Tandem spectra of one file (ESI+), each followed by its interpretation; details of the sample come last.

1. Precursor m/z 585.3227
{pk 344.180 1000 | pk 227.101 917 | pk 558.015 635 | pk 199.107 510 (C9H15N2O3+) | pk 345.184 315 | pk 247.127 241 (C10H19N2O5+) | pk 242.151 232 | pk 229.116 172 | pk 225.128 170 (C16H17O+) | pk 228.104 163 | pk 326.173 163 (C15H24N3O5+) | pk 559.020 152 | pk 131.115 143 | pk 200.110 133 | pk 197.128 128 (C10H17N2O2+) | pk 208.101 125 | pk 438.198 125 | pk 132.118 113 | pk 475.995 110 | pk 569.280 107 | pk 258.175 106 | pk 175.126 104}
Call: Ion C26H45N6O9+, likely [M+H]+ of C26H44N6O9; structure open. Class: Carboxylic acids and derivatives. This scan alone may not settle the call. Confidence 0.92. Retention 2.9 min.

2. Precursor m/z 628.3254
{pk 415.217 1000 | pk 284.122 399 | pk 187.071 397 | pk 625.029 287 | pk 155.081 263 (C7H11N2O2+) | pk 243.132 252 | pk 416.221 240 | pk 318.169 191 | pk 186.127 153 (C13H16N+) | pk 214.117 151 | pk 626.031 132 | pk 575.763 120 | pk 285.120 110 | pk 316.169 110 | pk 126.093 109 (C7H12NO+) | pk 154.982 109 (C2H3O8+) | pk 587.296 109 | pk 141.102 107 (C7H13N2O+) | pk 170.107 107 | pk 251.139 107 (C13H19N2O3+) | pk 230.110 106 | pk 353.068 104 (C8H13N6O10+)}
Call: Ion C27H46N7O10+, likely [M+H]+ of C27H45N7O10; structure open. This scan alone may not settle the call. Confidence 0.90. Retention 3.0 min.

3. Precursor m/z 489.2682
{pk 233.127 1000 (C13H17N2O2+) | pk 183.149 481 (C10H19N2O+) | pk 211.144 281 (C11H19N2O2+) | pk 136.076 215 (C8H10NO+) | pk 263.139 193 (C14H19N2O3+) | pk 279.134 188 (C14H19N2O4+) | pk 261.124 183 (C14H17N2O3+) | pk 374.202 177 | pk 110.072 138 (C5H8N3+) | pk 129.108 134 | pk 264.146 132 (C11H22NO6+) | pk 280.136 132 (C18H18NO2+) | pk 184.152 131 | pk 84.078 118 | pk 234.132 117 | pk 102.059 115 | pk 489.268 107 (precursor) | pk 262.131 105 (C11H20NO6+) | pk 98.073 102 | pk 147.118 99 (C11H15+) | pk 95.065 98 | pk 378.196 97}
Call: [M+H]+ of C25H36N4O6; a weak lead is CC(C)CC(N)C(=O)N1CCCC1C(=O)NC(Cc1ccc(O)cc1)C(=O)N1CCCC1C(=O)O or something close to it. Class: Polypeptides. This scan alone may not settle the call. Confidence 0.52. Retention 3.2 min.
Possible structures for C25H36N4O6 [M+H]+ (probability): 0.27 CC(C)CC(N)C(=O)N1CCCC1C(=O)NC(Cc1ccc(O)cc1)C(=O)N1CCCC1C(=O)O; 0.04 CCC(C)C(N)C(=O)N1CCCC1C(=O)NC(Cc1ccc(O)cc1)C(=O)N1CCCC1C(=O)O (in silico); 0.69 other

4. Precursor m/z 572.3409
{pk 473.273 1000 (C25H37N4O5+ (loss of C5H9NO)) | pk 376.220 806 | pk 197.125 380 (C5H17N4O4+) | pk 169.133 339 (C9H17N2O+) | pk 217.130 328 (C8H17N4O3+) | pk 360.185 248 | pk 252.133 242 | pk 263.134 242 (C9H19N4O5+) | pk 474.278 242 | pk 245.129 235 (C14H17N2O2+) | pk 572.346 201 (precursor) | pk 183.150 194 (C10H19N2O+) | pk 530.231 186 | pk 359.687 177 | pk 139.095 175 | pk 536.746 175 | pk 152.041 173 | pk 147.077 171 (C5H11N2O3+) | pk 342.178 171 | pk 267.128 168 (C8H19N4O6+) | pk 218.028 166 | pk 374.144 166 (C17H20N5O5+)}
Call: [M+H]+ of C30H45N5O6; a weak lead is CC(C)CC(NC(=O)C(Cc1ccccc1)NC(=O)C1CCCN1C(=O)C1CCCN1C(=O)C(N)C(C)C)C(=O)O or something close to it. This scan alone may not settle the call. Confidence 0.50. Retention 3.9 min.

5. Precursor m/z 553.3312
{pk 326.205 1000 | pk 229.153 939 (C11H21N2O3+) | pk 200.138 400 | pk 228.132 271 | pk 327.211 244 | pk 136.071 185 (C3H10N3O3+) | pk 155.116 167 | pk 230.159 159 (C9H20N5O2+) | pk 213.123 135 (C10H17N2O3+) | pk 231.097 126 | pk 331.212 123 | pk 290.154 120 (C20H20NO+) | pk 86.062 115 (C4H8NO+) | pk 193.134 115 (C11H17N2O+) | pk 269.102 115 | pk 292.136 112 | pk 487.754 111 | pk 344.187 110 (C20H26NO4+) | pk 110.069 100 | pk 363.206 98 | pk 331.186 97 | pk 390.855 97}
Call: [M+H]+ of C26H44N6O7; a weak lead is CCC(C)C(NC(=O)C(N)CC(N)=O)C(=O)N1CCCC1C(=O)N1CCCC1C(=O)NC(CC(C)C)C(=O)O or something close to it. This scan alone may not settle the call. Confidence 0.52. Retention 3.4 min.
Possible structures for C26H44N6O7 [M+H]+ (probability): 0.28 CCC(C)C(NC(=O)C(N)CC(N)=O)C(=O)N1CCCC1C(=O)N1CCCC1C(=O)NC(CC(C)C)C(=O)O; 0.08 CCC(C)C(NC(=O)C1CCCN1C(=O)C1CCCN1C(=O)C(NC(=O)C(N)CC(N)=O)C(C)CC)C(=O)O (in silico); 0.64 other

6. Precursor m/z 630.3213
{pk 244.128 1000 | pk 245.131 310 | pk 630.320 300 (precursor) | pk 147.075 296 | pk 129.103 185 (C6H13N2O+) | pk 227.105 178 | pk 120.083 168 | pk 388.215 151 | pk 226.120 146 (C10H16N3O3+) | pk 427.154 143 | pk 217.133 137 (C13H17N2O+) | pk 240.133 137 | pk 200.098 134 | pk 86.097 126 (C5H12N+) | pk 387.191 126 | pk 314.168 122 | pk 230.113 112 | pk 315.904 112 | pk 391.196 107 | pk 513.318 98 (C27H41N6O4+) | pk 339.227 96 | pk 208.071 95 (C9H10N3O3+)}
Call: Ion C30H44N7O8+, likely [M+H]+ of C30H43N7O8; structure open. This scan alone may not settle the call. Confidence 0.73. Retention 2.8 min.
Possible structures for C30H43N7O8 [M+H]+ (probability): 0.15 NCCCCC(NC(=O)C1CCC(=O)N1)C(=O)NC(Cc1ccccc1)C(=O)N1CCCC1C(=O)NC(CCC(N)=O)C(=O)O (in silico); 0.85 other

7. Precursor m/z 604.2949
{pk 169.132 1000 | pk 233.127 720 | pk 261.123 647 (C14H17N2O3+) | pk 197.128 491 (C10H17N2O2+) | pk 227.100 467 | pk 489.234 450 (C24H33N4O7+) | pk 326.170 420 | pk 604.290 365 | pk 136.076 326 (C8H10NO+) | pk 116.071 233 (C5H10NO2+) | pk 229.117 205 | pk 361.190 204 | pk 327.174 187 | pk 360.195 184 | pk 234.132 179 | pk 285.082 153 (C10H13N4O6+) | pk 262.124 140 | pk 441.232 140 | pk 343.188 137 | pk 201.120 134 | pk 275.099 128 (C9H15N4O6+) | pk 245.112 122}
Call: [M+H]+ of C29H41N5O9; probably beta-casochemotide-1, CC(C)C(NC(=O)C1CCCN1C(=O)C(N)Cc1ccc(O)cc1)C(=O)NC(CCC(=O)O)C(=O)N1CCCC1C(=O)O or a near isomer. Confidence 0.75. Retention 3.0 min.
Possible structures for C29H41N5O9 [M+H]+ (probability): 0.75 beta-casochemotide-1, CC(C)C(NC(=O)C1CCCN1C(=O)C(N)Cc1ccc(O)cc1)C(=O)NC(CCC(=O)O)C(=O)N1CCCC1C(=O)O; 0.25 other

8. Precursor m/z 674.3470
{pk 244.128 1000 | pk 233.126 161 | pk 261.120 154 | pk 147.076 126 | pk 228.106 120 | pk 268.164 119 | pk 504.243 119 | pk 262.126 94 | pk 245.127 85 | pk 136.076 81 (C8H10NO+) | pk 243.946 70 | pk 407.190 66 | pk 587.753 64 | pk 505.251 59 | pk 548.669 59 | pk 212.110 57 | pk 385.236 55 | pk 192.851 54 | pk 182.083 51 (C9H12NO3+) | pk 146.991 50 | pk 199.188 50 | pk 323.220 50}
Call: Ion C30H49N7NaO9+, likely [M+Na]+ of C30H49N7O9; structure open. This ion alone may not settle the call. Confidence 0.86. Retention 2.8 min.

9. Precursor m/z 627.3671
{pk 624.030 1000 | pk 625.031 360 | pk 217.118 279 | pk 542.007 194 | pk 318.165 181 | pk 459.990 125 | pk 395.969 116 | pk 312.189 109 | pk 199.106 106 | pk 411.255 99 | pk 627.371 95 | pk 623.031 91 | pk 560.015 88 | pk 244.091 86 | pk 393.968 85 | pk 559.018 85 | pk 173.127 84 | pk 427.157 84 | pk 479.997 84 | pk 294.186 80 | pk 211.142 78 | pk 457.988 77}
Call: Best ion formula, uncertain: C29H51N6O9+. This scan alone may not settle the call. Some main peaks are unassigned, so the spectrum may be mixed. Retention 2.8 min.

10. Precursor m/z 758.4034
{pk 344.179 1000 | pk 588.299 496 | pk 217.132 336 | pk 227.101 289 | pk 589.304 281 | pk 186.126 229 | pk 199.112 229 (C14H15O+) | pk 345.171 225 | pk 143.118 217 (C7H15N2O+) | pk 471.224 217 | pk 171.112 215 | pk 247.136 209 | pk 158.050 180 | pk 245.127 178 | pk 268.173 178 | pk 677.951 166 | pk 491.254 164 | pk 539.956 164 | pk 104.053 162 | pk 165.061 162 | pk 387.234 162 | pk 737.950 158}
Call: Ion C37H56N7O10+, likely [M+H]+ of C37H55N7O10; structure open. This scan alone may not settle the call. Confidence 0.80. Retention 3.7 min.
Possible structures for C37H55N7O10 [M+H]+ (probability): 0.16 CC(NC(=O)C(N)C(C)C)C(=O)N1CCCC1C(=O)NC(Cc1ccccc1)C(=O)N1CCCC1C(=O)NC(CCC(=O)O)C(=O)NC(C(=O)O)C(C)C (in silico); 0.84 other

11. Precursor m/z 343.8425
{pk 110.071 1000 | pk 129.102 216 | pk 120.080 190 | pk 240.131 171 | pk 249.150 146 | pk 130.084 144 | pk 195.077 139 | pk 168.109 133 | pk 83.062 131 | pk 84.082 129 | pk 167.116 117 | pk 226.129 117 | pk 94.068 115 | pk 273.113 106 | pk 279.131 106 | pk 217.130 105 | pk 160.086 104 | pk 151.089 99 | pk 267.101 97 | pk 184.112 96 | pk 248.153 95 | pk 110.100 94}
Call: By mass alone: 84.082 C5H10N+, 83.062 C4H7N2+. Retention 3.6 min.

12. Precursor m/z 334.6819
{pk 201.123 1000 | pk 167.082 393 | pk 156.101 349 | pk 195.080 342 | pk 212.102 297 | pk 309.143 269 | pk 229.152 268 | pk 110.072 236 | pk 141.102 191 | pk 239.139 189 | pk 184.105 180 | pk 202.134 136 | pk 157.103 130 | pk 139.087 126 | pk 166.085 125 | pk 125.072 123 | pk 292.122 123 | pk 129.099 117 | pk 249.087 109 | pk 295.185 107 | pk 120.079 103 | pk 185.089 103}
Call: No confident match or formula. Retention 3.4 min.

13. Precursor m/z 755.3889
{pk 229.153 1000 | pk 440.248 652 | pk 212.102 638 (C9H14N3O3+) | pk 423.223 175 | pk 316.146 131 | pk 441.251 125 | pk 527.246 121 | pk 510.224 100 | pk 184.106 98 | pk 231.159 91 | pk 354.165 83 | pk 343.201 80 | pk 413.201 71 | pk 755.388 66 (precursor) | pk 167.083 66 (C8H11N2O2+) | pk 387.201 65 | pk 729.931 65 | pk 184.146 59 | pk 213.102 59 (C13H13N2O+) | pk 203.065 57 | pk 397.139 57 | pk 482.224 57}
Call: Ion C33H55N8O12+, likely [M+H]+ of C33H54N8O12; structure open. Confidence 0.85. Retention 3.4 min.

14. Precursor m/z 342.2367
{pk 229.153 1000 (C11H21N2O3+) | pk 110.071 554 (C5H8N3+) | pk 129.101 292 (C6H13N2O+) | pk 230.157 268 | pk 84.080 231 (C5H10N+) | pk 183.146 214 | pk 226.150 174 | pk 147.110 167 | pk 163.083 154 | pk 156.077 137 (C6H10N3O2+) | pk 83.060 134 (C4H7N2+) | pk 133.107 131 | pk 211.144 129 (C11H19N2O2+) | pk 313.203 129 | pk 223.049 127 | pk 339.677 127 | pk 153.060 122 | pk 101.108 119 (C5H13N2+) | pk 159.076 119 (C6H11N2O3+) | pk 232.128 117 (C9H18N3O4+) | pk 256.112 117 | pk 166.097 116 (C8H12N3O+)}
Call: [M+H]+ of C17H31N3O4; a weak lead is diprotin A, CCC(C)C(N)C(=O)N1CCCC1C(=O)NC(C(=O)O)C(C)CC or something close to it. This scan alone may not settle the call. Confidence 0.67. Retention 3.1 min.
Possible structures for C17H31N3O4 [M+H]+ (probability): 0.16 diprotin A, CCC(C)C(N)C(=O)N1CCCC1C(=O)NC(C(=O)O)C(C)CC; 0.84 other

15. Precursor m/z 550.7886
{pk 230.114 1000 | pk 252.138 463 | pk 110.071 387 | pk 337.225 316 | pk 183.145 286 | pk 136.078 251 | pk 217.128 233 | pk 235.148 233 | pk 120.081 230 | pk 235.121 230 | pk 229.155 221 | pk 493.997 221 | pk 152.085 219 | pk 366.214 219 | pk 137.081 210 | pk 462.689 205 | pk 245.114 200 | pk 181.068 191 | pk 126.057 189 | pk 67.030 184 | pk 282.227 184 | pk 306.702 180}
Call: By mass alone: 126.057 C6H8NO2+, 67.030 C3H3N2+. Retention 3.9 min.

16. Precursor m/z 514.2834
{pk 229.154 1000 (C11H21N2O3+) | pk 159.077 204 (C6H11N2O3+) | pk 230.153 204 (C15H20NO+) | pk 244.164 167 (C11H22N3O3+) | pk 187.070 147 | pk 183.148 139 (C10H19N2O+) | pk 211.142 98 (C6H19N4O4+) | pk 248.150 87 | pk 129.102 69 (C6H13N2O+) | pk 215.137 63 | pk 209.139 53 | pk 185.134 51 (C14H17+) | pk 301.146 51 | pk 313.196 51 (C12H29N2O7+) | pk 345.102 51 (C12H17N4O8+) | pk 288.165 50 (C11H22N5O4+) | pk 435.211 50 (C22H31N2O7+ (loss of CH9N3O)) | pk 465.224 48 | pk 175.089 47 | pk 268.089 47 | pk 136.077 45 (C8H10NO+) | pk 165.097 45 (C4H13N4O3+)}
Call: Ion C23H40N5O8+, likely [M+H]+ of C23H39N5O8; structure open. This scan alone may not settle the call. Confidence 0.89. Retention 3.1 min.

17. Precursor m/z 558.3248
{pk 263.138 1000 | pk 360.189 942 | pk 361.192 263 | pk 264.142 230 | pk 213.125 113 (C10H17N2O3+) | pk 413.163 97 | pk 84.045 94 (C4H6NO+) | pk 166.089 92 | pk 171.114 90 (C8H15N2O2+) | pk 362.186 88 | pk 310.161 85 | pk 132.094 82 | pk 422.700 75 | pk 413.131 73 | pk 185.108 72 (C12H13N2+) | pk 391.264 72 | pk 155.115 71 | pk 131.051 70 (C9H7O+) | pk 295.680 70 | pk 314.658 70 | pk 361.730 70 | pk 418.778 69}
Call: [M+H]+ of C29H43N5O6; probably CC(C)C(N)C(=O)NC(C(=O)N1CCCC1C(=O)N1CCCC1C(=O)NC(Cc1ccccc1)C(=O)O)C(C)C or a near isomer. This scan alone may not settle the call. Confidence 0.73. Retention 3.6 min.
Possible structures for C29H43N5O6 [M+H]+ (probability): 0.73 CC(C)C(N)C(=O)NC(C(=O)N1CCCC1C(=O)N1CCCC1C(=O)NC(Cc1ccccc1)C(=O)O)C(C)C; 0.27 other

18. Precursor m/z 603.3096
{pk 244.129 1000 (C10H18N3O4+) | pk 603.310 309 (precursor) | pk 245.133 218 | pk 169.133 177 (C9H17N2O+) | pk 197.128 162 (C10H17N2O2+) | pk 147.076 133 (C5H11N2O3+) | pk 136.075 125 (C8H10NO+) | pk 407.186 82 | pk 261.123 73 (C14H17N2O3+) | pk 360.192 69 | pk 233.129 56 (C13H17N2O2+) | pk 342.182 50 (C19H24N3O3+) | pk 505.251 48 | pk 343.187 47 | pk 198.129 43 | pk 262.125 41 (C18H16NO+) | pk 504.244 41 (C24H34N5O7+ (loss of C5H9NO)) | pk 586.282 38 | pk 228.100 37 | pk 283.925 36 | pk 291.128 36 | pk 337.114 36}
Call: Best ion formula, uncertain: C29H43N6O8+. This scan alone may not settle the call. Confidence 0.73. Retention 2.6 min.
Possible structures for C29H42N6O8 [M+H]+ (probability): 0.24 CC(C)C(N)C(=O)N1CCCC1C(=O)NC(Cc1ccc(O)cc1)C(=O)N1CCCC1C(=O)NC(CCC(N)=O)C(=O)O; 0.03 CC(C)C(NC(=O)C1CCCN1)C(=O)NC(Cc1ccc(O)cc1)C(=O)NC(CCC(N)=O)C(=O)N1CCCC1C(=O)O (in silico); 0.73 other

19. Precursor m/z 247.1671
{pk 124.087 1000 (C6H10N3+) | pk 148.087 281 (C8H10N3+ (loss of C4H9N3)) | pk 107.060 116 (C6H7N2+) | pk 165.113 97 (C8H13N4+ (loss of C4H6N2)) | pk 125.090 82 | pk 149.090 33 | pk 189.114 28}
Call: Best ion formula, uncertain: C12H19N6+. Confidence 0.74. Retention 1.8 min.

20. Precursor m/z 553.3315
{pk 244.129 1000 (C10H18N3O4+) | pk 211.143 283 (C11H19N2O2+) | pk 147.077 165 (C5H11N2O3+) | pk 183.149 147 (C10H19N2O+) | pk 553.331 134 (precursor) | pk 245.131 114 | pk 227.102 95 | pk 310.211 58 | pk 197.128 51 (C10H17N2O2+) | pk 343.197 42 | pk 212.146 37 | pk 169.132 35 | pk 130.048 30 | pk 440.249 29 | pk 292.200 27 | pk 246.134 25}
Call: [M+H]+ of C26H44N6O7; a weak lead is CC(C)CC(N)C(=O)N1CCCC1C(=O)NC(C(=O)N1CCCC1C(=O)NC(CCC(N)=O)C(=O)O)C(C)C or something close to it. Confidence 0.54. Retention 2.9 min.
Possible structures for C26H44N6O7 [M+H]+ (probability): 0.54 CC(C)CC(N)C(=O)N1CCCC1C(=O)NC(C(=O)N1CCCC1C(=O)NC(CCC(N)=O)C(=O)O)C(C)C; 0.07 CCC(C)C(N)C(=O)N1CCCC1C(=O)NC(C(=O)N1CCCC1C(=O)NC(CCC(N)=O)C(=O)O)C(C)C (in silico); 0.39 other

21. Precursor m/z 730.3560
{pk 244.164 1000 (C11H22N3O3+) | pk 730.352 902 (precursor) | pk 217.133 683 (C13H17N2O+) | pk 245.165 452 | pk 147.113 414 (C6H15N2O2+) | pk 488.284 322 | pk 226.154 283 (C11H20N3O2+) | pk 340.131 259 | pk 245.128 258 (C14H17N2O2+) | pk 230.111 204 | pk 233.126 129 (C8H17N4O4+) | pk 129.106 127 | pk 391.231 125 | pk 257.090 120 | pk 245.198 114 (C11H25N4O2+) | pk 314.170 114 | pk 622.015 110 | pk 613.237 109 (C30H37N4O8S+) | pk 297.186 108 | pk 459.213 106 | pk 528.278 106 | pk 460.076 105 (C20H18N3O8S+)}
Call: Ion C35H52N7O8S+, likely [M+H]+ of C35H51N7O8S; structure open. Class: Carboxylic acids and derivatives. This scan alone may not settle the call. Confidence 0.88. Retention 3.5 min.

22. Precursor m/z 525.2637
{pk 244.129 1000 (C10H18N3O4+) | pk 147.076 439 (C5H11N2O3+) | pk 245.132 339 | pk 110.071 220 (C5H8N3+) | pk 227.102 197 | pk 130.053 138 | pk 246.129 129 (C18H16N+) | pk 107.972 97 | pk 84.043 90 (C4H6NO+) | pk 525.267 89 (precursor) | pk 245.044 88 | pk 304.141 85 | pk 226.127 80 (C8H20NO6+) | pk 268.174 80 | pk 299.036 80 (C8H7N6O7+) | pk 199.129 78 (C7H15N6O+) | pk 215.129 78 | pk 240.134 78 (C11H18N3O3+) | pk 261.099 78 | pk 422.124 78 | pk 198.123 77 (C9H16N3O2+) | pk 135.093 76 (C8H11N2+)}
Call: Ion C23H37N6O8+, likely [M+H]+ of C23H36N6O8; structure open. This scan alone may not settle the call. Confidence 0.81. Retention 2.8 min.

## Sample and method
Source given for the study: environmental samples
Mass spectrometer: maXis
Preparation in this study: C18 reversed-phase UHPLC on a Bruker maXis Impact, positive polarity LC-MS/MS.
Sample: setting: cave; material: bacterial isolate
Project: Cave Bacteria Metabolic Profiling
Keywords: Cave Bacteria
